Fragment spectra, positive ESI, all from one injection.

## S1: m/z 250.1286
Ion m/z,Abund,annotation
56.0500,9,C3H6N+
70.0655,19,C4H8N+
72.0811,17,C4H10N+
74.0603,9,C3H8NO+
84.0445,8,C4H6NO+
84.0809,73,C5H10N+
86.0966,32,C5H12N+
87.0441,10,C4H7O2+
104.0530,10,
105.0035,15,
110.0715,11,
122.0604,9,C7H8NO+
122.0966,41,C8H12N+
126.0552,8,C6H8NO2+
129.1024,12,
130.0866,24,C6H12NO2+
136.0622,32,
136.0763,8,C8H10NO+
144.0661,8,C6H10NO3+
148.0620,12,
186.1130,16,C9H16NO3+
196.0973,9,C10H14NO3+
204.0885,9,
204.1237,9,C9H18NO4+
214.1074,19,C10H16NO4+
232.0831,100,
232.1180,55,C10H18NO5+
250.1300,15,C10H20NO6+ precursor
Best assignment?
Likely formula C10H19NO6 ([M+H]+, ion C10H20NO6+). Retention 0.3 min.

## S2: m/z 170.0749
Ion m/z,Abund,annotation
72.0811,2,
81.0449,17,C4H5N2+
84.0445,4,
86.0965,1,
89.0710,1,
96.0808,2,
100.1121,8,
109.0763,1,
110.0603,1,
111.0443,1,
111.0918,1,
112.0758,1,
112.0871,1,
121.0078,1,
122.0715,20,C6H8N3+
123.0793,49,C6H9N3+•
124.0761,2,
124.0828,3,
124.0873,2,
125.1076,1,
139.0184,1,
140.0822,2,
142.0866,1,
142.1468,2,
151.0868,2,
152.0708,2,
153.1024,2,
170.0748,100,C7H12N3S+ precursor
Identity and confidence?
[M+H]+ of C7H11N3S, probably 2-methyl-5-(methylsulfanylmethyl)pyrimidin-4-amine, CSCc1cnc(C)nc1N. Retention 0.4 min.
Chance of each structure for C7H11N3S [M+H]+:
  71% 2-methyl-5-(methylsulfanylmethyl)pyrimidin-4-amine, CSCc1cnc(C)nc1N
  29% not listed

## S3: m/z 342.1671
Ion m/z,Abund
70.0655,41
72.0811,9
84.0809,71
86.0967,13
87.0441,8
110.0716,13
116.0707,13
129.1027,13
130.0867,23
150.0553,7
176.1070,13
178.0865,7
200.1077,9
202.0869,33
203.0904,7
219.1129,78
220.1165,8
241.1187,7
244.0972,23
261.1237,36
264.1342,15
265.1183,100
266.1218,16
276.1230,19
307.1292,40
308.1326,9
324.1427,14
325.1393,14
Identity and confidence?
Neutral losses: H2O + NH3 to 307.1292. Ranked ion formulas (unconfirmed): C15H24N3O6+ (score 0.58, explains 92%). If right, neutral C15H23N3O6, [M+H]+. If C15H24N3O6+: assigned ions: 325.1393 C15H21N2O6+, 307.1292 C15H19N2O5+, 265.1183 C13H17N2O4+, 264.1342 C13H18N3O3+, 261.1237 C14H17N2O3+, 244.0972 C14H14NO3+, 241.1187 C11H17N2O4+, 219.1129 C12H15N2O2+, 202.0869 C12H12NO2+, 200.1077 C13H14NO+, 178.0865 C10H12NO2+, 176.1070 C11H14NO+, 150.0553 C8H8NO2+, 130.0867 C6H12NO2+, 129.1027 C6H13N2O+, 116.0707 C5H10NO2+, 110.0716 C5H8N3+, 87.0441 C4H7O2+, 86.0967 C5H12N+, 84.0809 C5H10N+, 72.0811 C4H10N+, 70.0655 C4H8N+. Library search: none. Retention 0.4 min.

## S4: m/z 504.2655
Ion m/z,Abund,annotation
69.0339,4,C4H5O+
70.0654,6,
72.0812,9,
82.9825,4,
84.0810,12,
85.0286,32,C4H5O2+
87.0442,6,C4H7O2+
97.0286,24,C5H5O2+
99.0441,8,C5H7O2+
101.0599,12,C5H9O2+
113.0599,32,C6H9O2+
122.0319,4,
127.0394,8,C6H7O3+
129.0662,4,
129.1026,16,
139.0756,5,C8H11O2+
143.0707,100,C7H11O3+
155.0707,14,C8H11O3+
155.9463,4,
161.0813,8,C7H13O4+
185.0814,31,C9H13O4+
201.1242,4,
203.0920,8,C9H15O5+
252.2813,5,
258.1085,5,
309.3026,4,
451.3028,5,
492.9951,5,
What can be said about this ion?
Likely formula C20H38O13 ([M+NH4]+, ion C20H42NO13+). Retention 0.5 min.

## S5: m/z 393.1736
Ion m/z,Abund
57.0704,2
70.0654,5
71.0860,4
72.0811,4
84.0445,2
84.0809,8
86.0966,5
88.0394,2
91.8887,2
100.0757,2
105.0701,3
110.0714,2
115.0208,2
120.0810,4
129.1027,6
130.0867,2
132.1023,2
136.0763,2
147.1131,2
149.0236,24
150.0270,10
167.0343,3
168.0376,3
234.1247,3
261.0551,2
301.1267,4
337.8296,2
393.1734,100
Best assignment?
By mass alone: 147.1131 C6H15N2O2+, 136.0763 C8H10NO+, 132.1023 C6H14NO2+, 130.0867 C6H12NO2+, 129.1027 C6H13N2O+, 120.0810 C8H10N+, 110.0714 C5H8N3+, 105.0701 C8H9+, 100.0757 C5H10NO+, 88.0394 C3H6NO2+, 86.0966 C5H12N+, 84.0809 C5H10N+, 84.0445 C4H6NO+, 72.0811 C4H10N+, 71.0860 C5H11+, 70.0654 C4H8N+, 57.0704 C4H9+. Often a marker: 120.0810 (phenylalanine immonium), 86.0966 (leucine or isoleucine immonium), 84.0809 (lysine or pipecolate immonium); isomers are possible. No confident formula. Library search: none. Retention 0.5 min.

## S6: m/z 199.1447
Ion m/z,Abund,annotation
70.0654,2,
74.0967,1,
84.0445,2,
84.0810,1,
86.0965,10,C5H12N+
100.0758,100,C5H10NO+
101.0792,7,
106.9922,1,
111.0443,1,
114.9718,1,
121.0649,2,
122.0603,4,
125.0029,2,
128.0822,1,
128.9511,6,
130.0502,6,
131.9746,2,
135.9457,2,
136.0762,4,
140.0710,7,C7H10NO2+
146.9614,2,
154.0865,5,C8H12NO2+
158.9617,2,
159.9692,1,
164.0706,1,
175.1192,2,
177.9567,1,
182.0816,10,
Best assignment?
Tentative composition C10H19N2O2+. Retention 0.5 min.

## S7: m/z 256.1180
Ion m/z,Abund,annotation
70.0655,7,C4H8N+
72.0811,3,C4H10N+
84.0445,3,C4H6NO+
84.0810,6,C5H10N+
85.0650,4,C5H9O+
86.0965,4,C5H12N+
89.0598,3,C4H9O2+
100.0759,3,C5H10NO+
126.0553,12,C6H8NO2+
128.1074,6,C7H14NO+
142.0482,6,
164.0710,3,C9H10NO2+
185.1037,3,
192.0660,6,C10H10NO3+
192.1023,11,C11H14NO2+
194.0803,3,
195.1134,16,
196.1175,3,
210.0763,3,C10H12NO4+
210.1130,40,C11H16NO3+
211.1065,3,
211.1164,4,
221.0923,3,
238.0712,6,
238.1185,13,
239.1026,3,
239.1216,4,
256.1181,100,C12H18NO5+ precursor
What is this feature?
Tentative composition C12H18NO5+. Retention 0.5 min.

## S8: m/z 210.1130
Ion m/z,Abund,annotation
70.0656,10,C4H8N+
72.0811,9,C4H10N+
84.0810,11,C5H10N+
86.0967,8,C5H12N+
87.0443,17,C4H7O2+
89.0598,11,
98.0214,29,
101.0598,10,C5H9O2+
109.0845,7,
110.0603,16,C6H8NO+
120.0810,14,C8H10N+
126.0553,9,C6H8NO2+
146.0605,10,C9H8NO+
149.0601,9,C9H9O2+
164.1073,100,C10H14NO+
164.9847,7,
165.1105,16,
166.0500,15,C8H8NO3+
166.0864,10,C9H12NO2+
169.9902,17,
187.9175,10,
188.0011,11,
192.1023,10,C11H14NO2+
193.0978,11,
193.1090,23,
193.9308,10,
194.0822,8,C10H12NO3+
210.1131,81,C11H16NO3+ precursor
What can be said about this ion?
Likely formula C11H15NO3 ([M+H]+, ion C11H16NO3+). Retention 0.5 min.

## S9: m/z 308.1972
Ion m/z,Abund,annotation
60.0561,3,
67.0546,3,
70.0655,12,C4H8N+
71.0494,4,C4H7O+
72.0810,4,C4H10N+
84.0810,77,C5H10N+
85.0649,6,C5H9O+
85.0844,4,
86.0965,9,C5H12N+
88.0758,8,C4H10NO+
102.0915,4,C5H12NO+
106.0653,3,
109.0763,13,C6H9N2+
110.0714,5,C5H8N3+
116.0709,4,C5H10NO2+
120.0811,8,C8H10N+
129.1026,3,
130.0867,84,C6H12NO2+
131.0901,5,
136.0761,3,C8H10NO+
154.1229,5,C9H16NO+
177.1027,7,C10H13N2O+
195.1133,10,C10H15N2O2+
200.1287,14,C10H18NO3+
213.1241,3,
291.1347,3,
292.1174,3,
308.1972,100,C16H26N3O3+ precursor
What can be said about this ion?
Tentative composition C16H26N3O3+. Likely class: Carboxylic acids and derivatives. Retention 0.6 min.

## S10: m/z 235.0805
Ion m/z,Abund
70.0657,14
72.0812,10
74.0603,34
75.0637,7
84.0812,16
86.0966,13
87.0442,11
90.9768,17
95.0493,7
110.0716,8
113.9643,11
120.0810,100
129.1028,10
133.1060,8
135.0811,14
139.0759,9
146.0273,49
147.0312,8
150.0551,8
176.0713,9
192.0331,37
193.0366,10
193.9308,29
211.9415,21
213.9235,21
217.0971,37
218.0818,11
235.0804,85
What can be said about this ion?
Ion formula C8H12N4NaO3+; adduct and structure open. This ion alone may not settle the call. Retention 0.6 min.

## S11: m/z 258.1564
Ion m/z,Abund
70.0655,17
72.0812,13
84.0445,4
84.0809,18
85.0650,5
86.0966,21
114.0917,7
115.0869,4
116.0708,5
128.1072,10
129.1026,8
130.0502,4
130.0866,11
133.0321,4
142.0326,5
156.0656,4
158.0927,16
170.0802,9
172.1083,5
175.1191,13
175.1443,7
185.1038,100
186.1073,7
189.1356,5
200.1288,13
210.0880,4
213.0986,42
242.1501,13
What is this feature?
Neutral losses: C2H7N to 213.0986. Ranked ion formulas (unconfirmed): C10H20N5O3+ (score 0.66, explains 91%). If right, neutral C10H19N5O3, [M+H]+. If C10H20N5O3+: fragments: 213.0986 C8H13N4O3+, 189.1356 C7H17N4O2+, 185.1038 C7H13N4O2+, 175.1443 C8H19N2O2+, 175.1191 C6H15N4O2+, 172.1083 C7H14N3O2+, 158.0927 C6H12N3O2+, 156.0656 C7H10NO3+, 130.0866 C6H12NO2+, 129.1026 C6H13N2O+, 128.1072 C7H14NO+, 116.0708 C5H10NO2+, 115.0869 C5H11N2O+, 114.0917 C6H12NO+, 86.0966 C5H12N+, 85.0650 C5H9O+, 84.0809 C5H10N+, 84.0445 C4H6NO+, 72.0812 C4H10N+, 70.0655 C4H8N+. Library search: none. Retention 0.7 min.

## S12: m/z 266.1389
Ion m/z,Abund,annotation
55.0548,13,C4H7+
59.0496,2,
69.0702,1,
70.0655,2,C4H8N+
72.0811,2,
83.0493,3,C5H7O+
84.0809,4,C5H10N+
86.0965,2,C5H12N+
87.0442,2,
95.0858,2,
96.0446,2,
99.0443,1,
101.0599,21,C5H9O2+
102.0632,2,
120.0811,4,C8H10N+
122.0714,2,
123.0444,2,
148.0761,2,
166.0866,56,C9H12NO2+
167.0904,3,
202.0505,9,
203.0540,2,
220.0608,11,
221.1656,2,
248.0556,5,
249.1125,2,C14H17O4+
250.1072,2,
266.1389,100,C14H20NO4+ precursor
What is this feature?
Tentative composition C14H20NO4+. Retention 0.7 min.

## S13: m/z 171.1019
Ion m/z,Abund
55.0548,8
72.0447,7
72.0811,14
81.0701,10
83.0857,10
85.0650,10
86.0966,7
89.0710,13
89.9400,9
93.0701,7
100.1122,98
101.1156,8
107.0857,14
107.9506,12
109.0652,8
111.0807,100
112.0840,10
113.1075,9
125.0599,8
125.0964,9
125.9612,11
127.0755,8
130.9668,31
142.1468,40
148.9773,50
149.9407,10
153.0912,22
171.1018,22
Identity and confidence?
Likely formula C9H14O3 ([M+H]+, ion C9H15O3+). Some main peaks are unassigned, so the spectrum may be mixed. Retention 0.7 min.

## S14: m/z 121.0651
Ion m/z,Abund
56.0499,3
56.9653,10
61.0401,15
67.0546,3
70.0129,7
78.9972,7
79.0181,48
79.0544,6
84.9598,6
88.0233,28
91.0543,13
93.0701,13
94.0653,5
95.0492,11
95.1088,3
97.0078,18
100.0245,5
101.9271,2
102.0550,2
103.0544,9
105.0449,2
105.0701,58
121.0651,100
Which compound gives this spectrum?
Ion formula C8H9O+; adduct and structure open. Retention 0.7 min.

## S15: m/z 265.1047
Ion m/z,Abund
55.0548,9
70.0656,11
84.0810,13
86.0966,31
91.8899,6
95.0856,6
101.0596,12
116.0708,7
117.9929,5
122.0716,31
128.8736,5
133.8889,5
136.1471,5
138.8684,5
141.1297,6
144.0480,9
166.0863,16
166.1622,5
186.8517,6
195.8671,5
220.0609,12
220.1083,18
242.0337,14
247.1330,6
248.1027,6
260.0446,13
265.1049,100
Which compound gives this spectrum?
By mass alone: 122.0716 C6H8N3+, 116.0708 C5H10NO2+, 101.0596 C5H9O2+, 95.0856 C7H11+, 86.0966 C5H12N+, 84.0810 C5H10N+, 70.0656 C4H8N+, 55.0548 C4H7+. Often a marker: 86.0966 (leucine or isoleucine immonium), 84.0810 (lysine or pipecolate immonium), 70.0656 (proline immonium); isomers are possible. No confident formula. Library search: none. Retention 0.8 min.

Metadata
Organism: Homo sapiens
Instrument: Q Exactive
Study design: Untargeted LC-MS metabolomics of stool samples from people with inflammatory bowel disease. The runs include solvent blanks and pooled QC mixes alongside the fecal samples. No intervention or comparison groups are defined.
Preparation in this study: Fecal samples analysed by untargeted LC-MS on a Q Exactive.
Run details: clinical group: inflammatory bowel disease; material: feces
Study: IBD Stool Samples Metabolomics
